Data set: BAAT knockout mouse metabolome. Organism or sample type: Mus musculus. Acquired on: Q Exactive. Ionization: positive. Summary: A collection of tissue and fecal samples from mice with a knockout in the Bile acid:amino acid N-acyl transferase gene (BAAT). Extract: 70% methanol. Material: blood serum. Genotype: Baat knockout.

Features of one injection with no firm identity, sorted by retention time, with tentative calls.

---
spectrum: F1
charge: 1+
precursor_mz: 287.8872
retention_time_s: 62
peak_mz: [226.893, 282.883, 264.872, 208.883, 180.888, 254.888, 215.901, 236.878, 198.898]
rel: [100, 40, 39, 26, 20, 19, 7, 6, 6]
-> Reads as inorganic or metal-containing ion. (p = 0.80)

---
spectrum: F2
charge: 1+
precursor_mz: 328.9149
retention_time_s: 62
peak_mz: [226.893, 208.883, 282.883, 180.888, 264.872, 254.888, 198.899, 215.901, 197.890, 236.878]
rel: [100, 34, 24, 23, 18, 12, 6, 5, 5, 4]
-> Reads as inorganic or metal-containing ion. (p = 0.80)

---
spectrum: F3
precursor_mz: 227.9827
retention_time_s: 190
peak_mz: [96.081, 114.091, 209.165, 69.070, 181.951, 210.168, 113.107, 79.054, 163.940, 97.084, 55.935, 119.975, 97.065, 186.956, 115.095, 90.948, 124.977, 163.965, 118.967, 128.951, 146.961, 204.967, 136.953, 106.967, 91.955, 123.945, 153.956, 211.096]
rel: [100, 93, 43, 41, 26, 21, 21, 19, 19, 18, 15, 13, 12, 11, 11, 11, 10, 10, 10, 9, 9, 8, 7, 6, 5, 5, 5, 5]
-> Reads as inorganic or metal-containing ion. A better scan would help confirm this. (p = 0.78)

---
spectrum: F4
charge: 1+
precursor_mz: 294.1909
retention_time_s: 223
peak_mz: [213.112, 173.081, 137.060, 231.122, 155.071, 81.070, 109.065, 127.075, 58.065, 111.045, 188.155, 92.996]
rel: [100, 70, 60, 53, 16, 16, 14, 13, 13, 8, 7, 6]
ion: ["C11H17O4+ loss of C2H11NO2", null, "C8H9O2+", "C11H19O5+ loss of C2H9NO", "C8H11O3+", "C6H9+", "C7H9O+", "C7H11O2+", null, "C6H7O2+", null, null]
-> Ion C13H28NO6+, likely [M+NH4]+ of C13H24O6; structure open. (p = 0.75)

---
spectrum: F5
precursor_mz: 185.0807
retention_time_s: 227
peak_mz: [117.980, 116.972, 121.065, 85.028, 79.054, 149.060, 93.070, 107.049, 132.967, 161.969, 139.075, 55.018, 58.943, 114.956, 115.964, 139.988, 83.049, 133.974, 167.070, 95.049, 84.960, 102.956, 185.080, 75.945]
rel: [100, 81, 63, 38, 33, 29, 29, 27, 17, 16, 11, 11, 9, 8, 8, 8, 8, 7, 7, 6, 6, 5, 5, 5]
ion: [null, null, "C8H9O+ loss of CH2O2 + H2O", "C4H5O2+", "C6H7+", "C9H9O2+ loss of 2 H2O", "C7H9+ loss of C2H4O4", "C7H7O+ loss of C2H6O3", null, null, "C8H11O2+ loss of CH2O2", "C3H3O+", null, null, null, null, "C5H7O+", null, "C9H11O3+ loss of H2O", "C6H7O+ loss of C3H6O3", null, null, "C9H13O4+ (precursor)", null]
-> Ion formula C9H13O4+; adduct and structure open. (p = 0.98)

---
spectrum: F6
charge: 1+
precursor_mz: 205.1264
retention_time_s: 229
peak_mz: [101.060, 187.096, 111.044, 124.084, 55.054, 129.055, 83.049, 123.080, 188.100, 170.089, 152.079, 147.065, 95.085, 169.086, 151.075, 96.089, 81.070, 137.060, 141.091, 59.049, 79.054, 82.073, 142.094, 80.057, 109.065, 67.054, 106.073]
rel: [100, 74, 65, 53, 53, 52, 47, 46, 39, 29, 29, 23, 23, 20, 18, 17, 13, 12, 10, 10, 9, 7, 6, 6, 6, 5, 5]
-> Ion C9H18NO4+, likely [M+NH4]+ of C9H14O4; structure open. What was isolated is the M+1 isotope of that ion. (p = 0.92)

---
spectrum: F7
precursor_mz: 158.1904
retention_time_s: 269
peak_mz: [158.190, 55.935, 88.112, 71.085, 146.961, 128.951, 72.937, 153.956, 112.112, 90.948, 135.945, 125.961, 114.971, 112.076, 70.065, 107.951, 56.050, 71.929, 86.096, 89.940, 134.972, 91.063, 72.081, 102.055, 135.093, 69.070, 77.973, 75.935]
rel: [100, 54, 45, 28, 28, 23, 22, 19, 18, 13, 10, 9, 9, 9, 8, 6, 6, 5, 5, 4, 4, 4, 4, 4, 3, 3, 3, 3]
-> Ion formula probably C10H24N+. Some main peaks are unassigned, so the spectrum may be mixed.

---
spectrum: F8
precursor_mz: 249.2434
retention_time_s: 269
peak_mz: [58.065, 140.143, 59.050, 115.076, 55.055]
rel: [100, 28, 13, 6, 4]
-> No confident formula. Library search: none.

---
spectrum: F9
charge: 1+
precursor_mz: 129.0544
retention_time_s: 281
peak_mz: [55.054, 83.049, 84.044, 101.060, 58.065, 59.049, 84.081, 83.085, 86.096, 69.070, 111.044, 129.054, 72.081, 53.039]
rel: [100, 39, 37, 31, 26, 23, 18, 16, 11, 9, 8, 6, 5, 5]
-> Losses from the precursor: CO to 101.060, CH2O2 to 83.049, C2H2O3 to 55.054. Fragments with one fitting formula: 111.044 C6H7O2+, 101.060 C5H9O2+, 84.044 C4H6NO+, 83.049 C5H7O+, 69.070 C5H9+, 59.049 C3H7O+, 55.054 C4H7+. Often a marker: 84.044 (glutamate or glutamine fragment); isomers are possible. No confident formula. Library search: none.

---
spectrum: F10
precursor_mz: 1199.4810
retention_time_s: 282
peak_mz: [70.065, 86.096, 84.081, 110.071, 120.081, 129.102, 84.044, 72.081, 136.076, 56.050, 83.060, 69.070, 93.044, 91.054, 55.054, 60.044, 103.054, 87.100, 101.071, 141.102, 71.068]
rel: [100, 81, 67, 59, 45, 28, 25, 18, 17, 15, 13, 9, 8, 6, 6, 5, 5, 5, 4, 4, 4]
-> Fragments with one fitting formula: 136.076 C8H10NO+, 129.102 C6H13N2O+, 120.081 C8H10N+, 110.071 C5H8N3+, 103.054 C8H7+, 93.044 C5H5N2+, 91.054 C7H7+, 86.096 C5H12N+, 84.081 C5H10N+, 84.044 C4H6NO+, 83.060 C4H7N2+, 72.081 C4H10N+, 70.065 C4H8N+, 69.070 C5H9+, 60.044 C2H6NO+, 56.050 C3H6N+, 55.054 C4H7+. Often a marker: 136.076 (tyrosine immonium), 120.081 (phenylalanine immonium), 110.071 (histidine immonium); isomers are possible. No confident formula. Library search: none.

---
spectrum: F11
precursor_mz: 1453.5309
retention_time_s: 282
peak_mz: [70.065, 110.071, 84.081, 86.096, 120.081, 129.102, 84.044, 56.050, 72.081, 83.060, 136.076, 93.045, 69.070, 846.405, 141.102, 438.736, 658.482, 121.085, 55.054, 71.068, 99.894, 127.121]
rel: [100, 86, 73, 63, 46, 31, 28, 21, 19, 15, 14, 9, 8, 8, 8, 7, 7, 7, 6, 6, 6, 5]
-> Fragments with one fitting formula: 141.102 C7H13N2O+, 136.076 C8H10NO+, 129.102 C6H13N2O+, 120.081 C8H10N+, 110.071 C5H8N3+, 93.045 C5H5N2+, 86.096 C5H12N+, 84.081 C5H10N+, 84.044 C4H6NO+, 83.060 C4H7N2+, 72.081 C4H10N+, 70.065 C4H8N+, 69.070 C5H9+, 56.050 C3H6N+, 55.054 C4H7+. Often a marker: 120.081 (phenylalanine immonium), 110.071 (histidine immonium), 86.096 (leucine or isoleucine immonium); isomers are possible. No confident formula. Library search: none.

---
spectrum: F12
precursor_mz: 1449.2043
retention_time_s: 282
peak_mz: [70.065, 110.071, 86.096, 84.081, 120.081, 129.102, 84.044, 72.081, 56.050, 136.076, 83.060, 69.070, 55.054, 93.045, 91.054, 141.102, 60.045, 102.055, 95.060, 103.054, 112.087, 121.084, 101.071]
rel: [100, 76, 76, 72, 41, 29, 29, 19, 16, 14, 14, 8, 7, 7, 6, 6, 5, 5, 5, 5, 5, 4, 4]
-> Fragments with one fitting formula: 141.102 C7H13N2O+, 136.076 C8H10NO+, 129.102 C6H13N2O+, 120.081 C8H10N+, 110.071 C5H8N3+, 102.055 C4H8NO2+, 93.045 C5H5N2+, 91.054 C7H7+, 86.096 C5H12N+, 84.081 C5H10N+, 84.044 C4H6NO+, 83.060 C4H7N2+, 72.081 C4H10N+, 70.065 C4H8N+, 69.070 C5H9+, 60.045 C2H6NO+, 56.050 C3H6N+, 55.054 C4H7+. Often a marker: 120.081 (phenylalanine immonium), 110.071 (histidine immonium), 86.096 (leucine or isoleucine immonium); isomers are possible. No confident formula. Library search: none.

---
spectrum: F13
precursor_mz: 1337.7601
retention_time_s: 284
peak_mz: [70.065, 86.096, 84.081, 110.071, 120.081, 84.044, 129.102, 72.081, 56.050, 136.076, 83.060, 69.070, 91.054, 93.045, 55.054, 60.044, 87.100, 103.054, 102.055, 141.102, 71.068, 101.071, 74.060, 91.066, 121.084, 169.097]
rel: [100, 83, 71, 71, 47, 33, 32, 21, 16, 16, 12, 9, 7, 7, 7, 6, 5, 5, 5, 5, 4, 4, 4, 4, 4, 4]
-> Fragments with one fitting formula: 136.076 C8H10NO+, 129.102 C6H13N2O+, 120.081 C8H10N+, 110.071 C5H8N3+, 93.045 C5H5N2+, 91.054 C7H7+, 86.096 C5H12N+, 84.081 C5H10N+, 84.044 C4H6NO+, 83.060 C4H7N2+, 72.081 C4H10N+, 70.065 C4H8N+, 69.070 C5H9+, 60.044 C2H6NO+, 56.050 C3H6N+, 55.054 C4H7+. Often a marker: 136.076 (tyrosine immonium), 120.081 (phenylalanine immonium), 110.071 (histidine immonium); isomers are possible. No confident formula. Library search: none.

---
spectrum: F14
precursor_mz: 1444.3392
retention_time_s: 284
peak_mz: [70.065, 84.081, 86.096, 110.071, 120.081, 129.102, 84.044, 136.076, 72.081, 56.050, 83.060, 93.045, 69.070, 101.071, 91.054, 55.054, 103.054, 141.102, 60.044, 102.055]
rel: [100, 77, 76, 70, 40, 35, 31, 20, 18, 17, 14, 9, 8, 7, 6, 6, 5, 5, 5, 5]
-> Fragments with one fitting formula: 141.102 C7H13N2O+, 136.076 C8H10NO+, 129.102 C6H13N2O+, 120.081 C8H10N+, 110.071 C5H8N3+, 103.054 C8H7+, 101.071 C4H9N2O+, 93.045 C5H5N2+, 91.054 C7H7+, 86.096 C5H12N+, 84.081 C5H10N+, 84.044 C4H6NO+, 83.060 C4H7N2+, 72.081 C4H10N+, 70.065 C4H8N+, 69.070 C5H9+, 60.044 C2H6NO+, 56.050 C3H6N+, 55.054 C4H7+. Often a marker: 136.076 (tyrosine immonium), 120.081 (phenylalanine immonium), 110.071 (histidine immonium); isomers are possible. No confident formula. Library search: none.

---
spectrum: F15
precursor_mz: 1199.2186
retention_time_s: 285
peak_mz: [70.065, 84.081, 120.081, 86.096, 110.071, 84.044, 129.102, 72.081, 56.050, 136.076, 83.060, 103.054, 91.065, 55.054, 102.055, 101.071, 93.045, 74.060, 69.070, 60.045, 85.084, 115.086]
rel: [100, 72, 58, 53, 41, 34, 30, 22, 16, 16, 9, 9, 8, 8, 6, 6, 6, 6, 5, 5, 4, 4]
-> Fragments with one fitting formula: 136.076 C8H10NO+, 129.102 C6H13N2O+, 120.081 C8H10N+, 110.071 C5H8N3+, 103.054 C8H7+, 102.055 C4H8NO2+, 101.071 C4H9N2O+, 93.045 C5H5N2+, 86.096 C5H12N+, 84.081 C5H10N+, 84.044 C4H6NO+, 83.060 C4H7N2+, 74.060 C3H8NO+, 72.081 C4H10N+, 70.065 C4H8N+, 69.070 C5H9+, 56.050 C3H6N+, 55.054 C4H7+. Often a marker: 136.076 (tyrosine immonium), 120.081 (phenylalanine immonium), 110.071 (histidine immonium); isomers are possible. No confident formula. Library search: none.

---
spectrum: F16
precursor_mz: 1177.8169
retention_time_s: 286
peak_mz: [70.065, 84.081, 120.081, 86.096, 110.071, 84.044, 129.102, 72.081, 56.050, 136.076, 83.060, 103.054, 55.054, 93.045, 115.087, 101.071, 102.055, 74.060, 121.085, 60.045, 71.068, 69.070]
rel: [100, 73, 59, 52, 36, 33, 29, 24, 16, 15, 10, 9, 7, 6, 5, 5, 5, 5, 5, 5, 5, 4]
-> Fragments with one fitting formula: 136.076 C8H10NO+, 129.102 C6H13N2O+, 120.081 C8H10N+, 115.087 C5H11N2O+, 110.071 C5H8N3+, 103.054 C8H7+, 102.055 C4H8NO2+, 101.071 C4H9N2O+, 93.045 C5H5N2+, 86.096 C5H12N+, 84.081 C5H10N+, 84.044 C4H6NO+, 83.060 C4H7N2+, 74.060 C3H8NO+, 72.081 C4H10N+, 70.065 C4H8N+, 56.050 C3H6N+, 55.054 C4H7+. Often a marker: 120.081 (phenylalanine immonium), 110.071 (histidine immonium), 86.096 (leucine or isoleucine immonium); isomers are possible. No confident formula. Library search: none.

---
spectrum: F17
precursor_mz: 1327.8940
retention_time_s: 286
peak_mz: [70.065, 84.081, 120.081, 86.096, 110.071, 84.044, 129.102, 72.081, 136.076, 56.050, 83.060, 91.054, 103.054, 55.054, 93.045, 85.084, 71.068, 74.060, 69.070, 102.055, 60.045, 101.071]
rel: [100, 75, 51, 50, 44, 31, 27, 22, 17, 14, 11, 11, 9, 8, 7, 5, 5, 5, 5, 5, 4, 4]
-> Fragments with one fitting formula: 136.076 C8H10NO+, 129.102 C6H13N2O+, 120.081 C8H10N+, 110.071 C5H8N3+, 103.054 C8H7+, 93.045 C5H5N2+, 91.054 C7H7+, 86.096 C5H12N+, 84.081 C5H10N+, 84.044 C4H6NO+, 83.060 C4H7N2+, 72.081 C4H10N+, 70.065 C4H8N+, 56.050 C3H6N+, 55.054 C4H7+. Often a marker: 136.076 (tyrosine immonium), 120.081 (phenylalanine immonium), 110.071 (histidine immonium); isomers are possible. No confident formula. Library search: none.

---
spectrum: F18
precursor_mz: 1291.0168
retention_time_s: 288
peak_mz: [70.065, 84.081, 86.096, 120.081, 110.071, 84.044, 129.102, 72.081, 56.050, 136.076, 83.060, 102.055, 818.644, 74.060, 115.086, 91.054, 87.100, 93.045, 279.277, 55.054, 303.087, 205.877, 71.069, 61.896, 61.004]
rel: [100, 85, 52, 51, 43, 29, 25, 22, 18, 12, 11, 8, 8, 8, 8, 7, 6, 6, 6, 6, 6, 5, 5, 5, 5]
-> Fragments with one fitting formula: 136.076 C8H10NO+, 129.102 C6H13N2O+, 120.081 C8H10N+, 115.086 C5H11N2O+, 110.071 C5H8N3+, 102.055 C4H8NO2+, 93.045 C5H5N2+, 91.054 C7H7+, 86.096 C5H12N+, 84.081 C5H10N+, 84.044 C4H6NO+, 83.060 C4H7N2+, 74.060 C3H8NO+, 72.081 C4H10N+, 70.065 C4H8N+, 56.050 C3H6N+, 55.054 C4H7+. Often a marker: 120.081 (phenylalanine immonium), 110.071 (histidine immonium), 86.096 (leucine or isoleucine immonium); isomers are possible. No confident formula. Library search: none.

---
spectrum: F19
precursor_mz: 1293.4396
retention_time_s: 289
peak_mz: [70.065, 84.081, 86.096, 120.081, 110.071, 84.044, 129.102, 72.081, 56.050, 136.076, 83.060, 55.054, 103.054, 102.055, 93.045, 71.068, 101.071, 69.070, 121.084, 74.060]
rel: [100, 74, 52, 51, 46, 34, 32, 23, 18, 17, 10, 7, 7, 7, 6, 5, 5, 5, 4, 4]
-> Fragments with one fitting formula: 136.076 C8H10NO+, 129.102 C6H13N2O+, 120.081 C8H10N+, 110.071 C5H8N3+, 103.054 C8H7+, 102.055 C4H8NO2+, 93.045 C5H5N2+, 86.096 C5H12N+, 84.081 C5H10N+, 84.044 C4H6NO+, 83.060 C4H7N2+, 72.081 C4H10N+, 70.065 C4H8N+, 56.050 C3H6N+, 55.054 C4H7+. Often a marker: 136.076 (tyrosine immonium), 120.081 (phenylalanine immonium), 110.071 (histidine immonium); isomers are possible. No confident formula. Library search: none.
